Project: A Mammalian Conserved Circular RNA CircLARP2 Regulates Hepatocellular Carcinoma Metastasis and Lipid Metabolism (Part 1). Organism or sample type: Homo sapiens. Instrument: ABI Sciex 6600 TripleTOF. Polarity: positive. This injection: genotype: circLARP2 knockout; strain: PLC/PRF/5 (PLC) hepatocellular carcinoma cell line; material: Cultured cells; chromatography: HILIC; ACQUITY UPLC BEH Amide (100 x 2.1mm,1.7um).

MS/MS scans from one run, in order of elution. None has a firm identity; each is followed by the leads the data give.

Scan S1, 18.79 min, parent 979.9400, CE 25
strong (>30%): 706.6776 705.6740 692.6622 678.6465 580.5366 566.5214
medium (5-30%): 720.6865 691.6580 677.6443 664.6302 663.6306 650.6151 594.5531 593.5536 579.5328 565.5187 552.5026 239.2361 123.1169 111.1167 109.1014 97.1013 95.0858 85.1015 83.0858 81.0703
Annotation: Tentative composition C62H124NO6+. The selected precursor is its M+1 isotope peak.

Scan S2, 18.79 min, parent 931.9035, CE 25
strong (>30%): 675.6636 [C45H87O3+] 632.5676 563.5380 97.1014 [C7H13+] 85.1015 [C6H13+] 83.0859 [C6H11+]
medium (5-30%): 931.8911 689.6418 663.6266 661.6058 649.6488 [C43H85O3+] 631.5615 604.5368 603.5346 565.5560 [C37H73O3+] 537.5242 [C35H69O3+] 369.3707 257.2465 141.1633 [C10H21+] 125.1326 [C9H17+] 123.1167 [C9H15+] 121.1013 [C9H13+] 113.1324 [C8H17+] 111.1170 [C8H15+] 109.1014 [C8H13+] 99.1171 [C7H15+] 95.0858 [C7H11+] 81.0703 [C6H9+]
Annotation: Tentative composition C61H119O5+.

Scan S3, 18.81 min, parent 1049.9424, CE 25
strong (>30%): 1049.9413 [C67H126NaO6+ (precursor)]
weak (<5%): 793.7016 767.6871 [C49H92NaO4+] 764.6611 745.7043 [C47H94NaO4+] 739.6556 [C47H88NaO4+] 737.6420 [C47H86NaO4+] 717.6719 [C45H90NaO4+] 711.6243 [C45H84NaO4+] 709.6120 [C45H82NaO4+] 689.6398 683.5916 681.5793 [C43H78NaO4+] 661.6116 659.5981 [C43H79O4+] 655.5601 653.5464 [C41H74NaO4+] 633.5773 631.5654 109.1011 [C8H13+] 97.1014 [C7H13+] 95.0858 [C7H11+] 85.1014 [C6H13+] 83.0858 [C6H11+] 81.0703 [C6H9+]
Annotation: Tentative composition C67H126NaO6+.

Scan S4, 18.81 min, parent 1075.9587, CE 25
strong (>30%): 1075.9570 [C69H128NaO6+ (precursor)]
weak (<5%): 793.7028 [C51H94NaO4+] 771.7218 765.6747 737.6395 715.6586 711.6195 709.6083 707.5936 [C45H80NaO4+] 687.6273 681.5775 [C43H78NaO4+] 659.5928 109.1011 [C8H13+] 97.1011 [C7H13+] 95.0856 [C7H11+] 88.1123 83.0857 [C6H11+] 81.0704 [C6H9+]
Annotation: The ion is C69H128NaO6+. Another ion of the same compound would help confirm this.

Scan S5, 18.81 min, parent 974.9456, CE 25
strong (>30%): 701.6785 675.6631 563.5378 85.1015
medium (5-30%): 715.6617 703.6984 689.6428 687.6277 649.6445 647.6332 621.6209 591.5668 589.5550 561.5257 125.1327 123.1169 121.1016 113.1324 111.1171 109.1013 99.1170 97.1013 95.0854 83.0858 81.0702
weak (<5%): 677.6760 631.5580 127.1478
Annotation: Tentative composition C63H124NO5+.

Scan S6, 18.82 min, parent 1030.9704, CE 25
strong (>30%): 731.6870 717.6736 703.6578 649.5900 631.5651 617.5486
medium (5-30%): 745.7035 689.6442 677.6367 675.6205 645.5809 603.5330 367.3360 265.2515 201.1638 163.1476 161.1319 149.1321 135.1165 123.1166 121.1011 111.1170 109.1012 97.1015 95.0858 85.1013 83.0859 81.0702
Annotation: The ion is C66H128NO6+.

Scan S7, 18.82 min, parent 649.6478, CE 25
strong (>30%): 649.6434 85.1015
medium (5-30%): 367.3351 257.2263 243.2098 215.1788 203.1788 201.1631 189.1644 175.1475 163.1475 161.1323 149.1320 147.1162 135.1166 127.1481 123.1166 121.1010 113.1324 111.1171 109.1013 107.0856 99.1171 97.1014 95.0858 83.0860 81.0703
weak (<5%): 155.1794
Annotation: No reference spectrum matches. Ranked ion formulas (unconfirmed): C43H85O3+, score 0.87. The first would be C43H84O3 as [M+H]+. Under C43H85O3+: main product ions: 257.2263 C19H29+, 215.1788 C16H23+, 203.1788 C15H23+, 201.1631 C15H21+, 189.1644 C14H21+, 175.1475 C13H19+, 163.1475 C12H19+, 161.1323 C12H17+, 155.1794 C11H23+, 149.1320 C11H17+, 147.1162 C11H15+, 135.1166 C10H15+, 127.1481 C9H19+, 123.1166 C9H15+, 121.1010 C9H13+, 113.1324 C8H17+, 111.1171 C8H15+, 109.1013 C8H13+, 107.0856 C8H11+, 99.1171 C7H15+, 97.1014 C7H13+, 95.0858 C7H11+, 85.1015 C6H13+, 83.0860 C6H11+, 81.0703 C6H9+.

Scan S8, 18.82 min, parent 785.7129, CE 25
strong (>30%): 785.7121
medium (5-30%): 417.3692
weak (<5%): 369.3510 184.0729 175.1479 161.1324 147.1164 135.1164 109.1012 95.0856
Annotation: Tentative composition C53H94NaO2+.

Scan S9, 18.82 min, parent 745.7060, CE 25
strong (>30%): 745.7041 [C49H93O4+ (precursor)]
medium (5-30%): 123.1168 [C9H15+] 111.1169 [C8H15+] 109.1012 [C8H13+] 97.1014 [C7H13+] 95.0857 [C7H11+] 85.1015 [C6H13+] 83.0859 [C6H11+] 81.0703 [C6H9+]
weak (<5%): 377.3820 349.3466 [C24H45O+] 321.3142 293.2831 [C20H37O+] 275.2727 [C20H35+] 265.2527 [C18H33O+] 184.0730 [C9H12O4+•] 165.1635 [C12H21+] 163.1473 [C12H19+] 151.1480 [C11H19+] 149.1322 [C11H17+] 137.1323 [C10H17+] 135.1166 [C10H15+] 125.1323 [C9H17+] 121.1012 [C9H13+] 113.0962 [C7H13O+] 107.0857 [C8H11+] 99.1170 [C7H15+] 93.0702 [C7H9+]
Annotation: Tentative composition C49H93O4+.

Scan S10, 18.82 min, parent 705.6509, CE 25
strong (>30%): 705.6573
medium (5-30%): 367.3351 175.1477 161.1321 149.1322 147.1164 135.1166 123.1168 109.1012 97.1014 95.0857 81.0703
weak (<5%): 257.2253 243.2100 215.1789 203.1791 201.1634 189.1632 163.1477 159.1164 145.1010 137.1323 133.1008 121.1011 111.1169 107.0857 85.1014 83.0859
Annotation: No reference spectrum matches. Ranked ion formulas (unconfirmed): C49H85O2+, score 0.54; C44H85N2O4+, score 0.13. The first would be C49H84O2 as [M+H]+. Under C49H85O2+: main product ions: 367.3351 C27H43+, 243.2100 C18H27+, 215.1789 C16H23+, 203.1791 C15H23+, 201.1634 C15H21+, 189.1632 C14H21+, 175.1477 C13H19+, 163.1477 C12H19+, 161.1321 C12H17+, 159.1164 C12H15+, 149.1322 C11H17+, 147.1164 C11H15+, 145.1010 C11H13+, 137.1323 C10H17+, 135.1166 C10H15+, 133.1008 C10H13+, 123.1168 C9H15+, 121.1011 C9H13+, 111.1169 C8H15+, 109.1012 C8H13+, 107.0857 C8H11+, 97.1014 C7H13+, 95.0857 C7H11+, 85.1014 C6H13+, 83.0859 C6H11+, 81.0703 C6H9+.

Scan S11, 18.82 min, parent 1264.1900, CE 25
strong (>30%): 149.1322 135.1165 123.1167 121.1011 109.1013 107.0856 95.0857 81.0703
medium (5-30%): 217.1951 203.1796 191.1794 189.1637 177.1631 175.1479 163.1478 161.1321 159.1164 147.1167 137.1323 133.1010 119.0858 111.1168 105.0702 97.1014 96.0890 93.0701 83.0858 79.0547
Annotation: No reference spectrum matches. No confident formula. Fragments with one fitting formula: 163.1478 C12H19+, 161.1321 C12H17+, 149.1322 C11H17+, 147.1167 C11H15+, 137.1323 C10H17+, 135.1165 C10H15+, 133.1010 C10H13+, 123.1167 C9H15+, 121.1011 C9H13+, 119.0858 C9H11+, 111.1168 C8H15+, 109.1013 C8H13+, 107.0856 C8H11+, 105.0702 C8H9+, 97.1014 C7H13+, 95.0857 C7H11+, 93.0701 C7H9+, 83.0858 C6H11+, 81.0703 C6H9+, 79.0547 C6H7+.

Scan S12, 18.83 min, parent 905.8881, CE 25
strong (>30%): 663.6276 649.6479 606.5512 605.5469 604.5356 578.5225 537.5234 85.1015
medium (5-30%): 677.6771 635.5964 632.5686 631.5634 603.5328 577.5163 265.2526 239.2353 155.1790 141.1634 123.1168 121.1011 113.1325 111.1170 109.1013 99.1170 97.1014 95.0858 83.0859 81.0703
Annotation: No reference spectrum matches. No confident formula. Fragments with one fitting formula: 141.1634 C10H21+, 123.1168 C9H15+, 121.1011 C9H13+, 113.1325 C8H17+, 111.1170 C8H15+, 109.1013 C8H13+, 99.1170 C7H15+, 97.1014 C7H13+, 95.0858 C7H11+, 85.1015 C6H13+, 83.0859 C6H11+, 81.0703 C6H9+.

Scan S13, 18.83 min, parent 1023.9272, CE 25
strong (>30%): 1023.9257 [C65H124NaO6+ (precursor)]
weak (<5%): 767.6870 [C49H92NaO4+] 745.7025 741.6709 739.6562 [C47H88NaO4+] 719.6887 [C45H92NaO4+] 717.6737 713.6425 711.6258 [C45H84NaO4+] 691.6588 689.6450 [C45H85O4+] 655.5614 633.5810 627.5306 605.5488 109.1013 [C8H13+] 97.1012 [C7H13+] 95.0857 [C7H11+] 85.1016 [C6H13+] 83.0860 [C6H11+] 81.0702 [C6H9+]
Annotation: Tentative composition C65H124NaO6+.

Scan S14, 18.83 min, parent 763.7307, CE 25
strong (>30%): 763.7371 [C53H95O2+ (precursor)] 475.4502 [C32H59O2+] 95.0858 [C7H11+] 81.0703 [C6H9+]
medium (5-30%): 555.5112 501.4658 [C34H61O2+] 487.4502 [C33H59O2+] 369.3510 [C27H45+] 355.3333 301.2878 287.2727 [C21H35+] 259.2418 [C19H31+] 193.1947 [C14H25+] 184.0732 175.1476 [C13H19+] 161.1323 [C12H17+] 149.1323 [C11H17+] 147.1162 [C11H15+] 137.1324 [C10H17+] 135.1165 [C10H15+] 123.1167 [C9H15+] 121.1009 [C9H13+] 111.1170 [C8H15+] 109.1012 [C8H13+] 107.0857 [C8H11+] 102.1280 97.1015 [C7H13+] 83.0860 [C6H11+]
Annotation: Tentative composition C53H95O2+. Another ion of the same compound would help confirm this.

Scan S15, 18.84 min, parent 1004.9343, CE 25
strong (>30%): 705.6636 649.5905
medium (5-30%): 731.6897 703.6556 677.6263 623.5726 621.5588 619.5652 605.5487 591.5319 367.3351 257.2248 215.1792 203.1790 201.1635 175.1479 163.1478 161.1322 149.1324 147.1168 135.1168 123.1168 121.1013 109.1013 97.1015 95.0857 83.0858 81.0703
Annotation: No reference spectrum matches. No confident formula. Fragments with one fitting formula: 163.1478 C12H19+, 161.1322 C12H17+, 149.1324 C11H17+, 147.1168 C11H15+, 135.1168 C10H15+, 123.1168 C9H15+, 121.1013 C9H13+, 109.1013 C8H13+, 97.1015 C7H13+, 95.0857 C7H11+, 83.0858 C6H11+, 81.0703 C6H9+.

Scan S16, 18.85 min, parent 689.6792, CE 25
strong (>30%): 265.2522 [C18H33O+] 123.1168 [C9H15+] 111.1168 [C8H15+] 109.1013 [C8H13+] 97.1014 [C7H13+] 95.0858 [C7H11+] 85.1015 [C6H13+] 83.0859 [C6H11+] 81.0703 [C6H9+]
medium (5-30%): 377.3761 351.3599 247.2428 [C18H31+] 239.2357 165.1631 [C12H21+] 163.1476 [C12H19+] 151.1479 [C11H19+] 149.1321 [C11H17+] 137.1322 [C10H17+] 135.1166 [C10H15+] 127.1479 [C9H19+] 125.1324 [C9H17+] 121.1012 [C9H13+] 113.1325 [C8H17+] 107.0854 [C8H11+] 99.1171 [C7H15+] 93.0701 [C7H9+] 79.0544 [C6H7+]
weak (<5%): 85.0650 [C5H9O+]
Annotation: Tentative composition C46H89O3+. The spectrum may be mixed.

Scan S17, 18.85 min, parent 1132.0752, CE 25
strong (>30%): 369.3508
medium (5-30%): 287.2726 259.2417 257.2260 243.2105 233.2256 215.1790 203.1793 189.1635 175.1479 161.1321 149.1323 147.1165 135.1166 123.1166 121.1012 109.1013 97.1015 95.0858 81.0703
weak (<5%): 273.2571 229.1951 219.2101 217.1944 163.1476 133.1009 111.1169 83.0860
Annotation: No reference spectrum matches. No confident formula. Fragments with one fitting formula: 161.1321 C12H17+, 149.1323 C11H17+, 147.1165 C11H15+, 135.1166 C10H15+, 123.1166 C9H15+, 121.1012 C9H13+, 109.1013 C8H13+, 97.1015 C7H13+, 95.0858 C7H11+, 81.0703 C6H9+.

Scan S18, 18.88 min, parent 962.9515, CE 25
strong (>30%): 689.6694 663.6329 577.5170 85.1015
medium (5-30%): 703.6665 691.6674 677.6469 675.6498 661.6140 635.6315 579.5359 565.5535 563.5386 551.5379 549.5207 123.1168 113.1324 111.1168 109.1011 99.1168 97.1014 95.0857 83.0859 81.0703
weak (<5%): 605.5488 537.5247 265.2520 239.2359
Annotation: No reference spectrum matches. No confident formula. Fragments with one fitting formula: 123.1168 C9H15+, 113.1324 C8H17+, 111.1168 C8H15+, 109.1011 C8H13+, 99.1168 C7H15+, 97.1014 C7H13+, 95.0857 C7H11+, 85.1015 C6H13+, 83.0859 C6H11+, 81.0703 C6H9+.

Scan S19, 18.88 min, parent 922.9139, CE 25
strong (>30%): 649.6481 537.5236 85.1015
medium (5-30%): 677.6732 663.6263 565.5527 99.1169 95.0858
weak (<5%): 635.5924 551.4959 509.4948 215.1171 169.1947 141.1636 127.1476 123.1163 113.1323 109.1011 97.1013 83.0859 81.0702
Annotation: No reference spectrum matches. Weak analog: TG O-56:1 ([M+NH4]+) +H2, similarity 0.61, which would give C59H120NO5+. No confident formula. Fragments with one fitting formula: 99.1169 C7H15+, 95.0858 C7H11+, 85.1015 C6H13+.
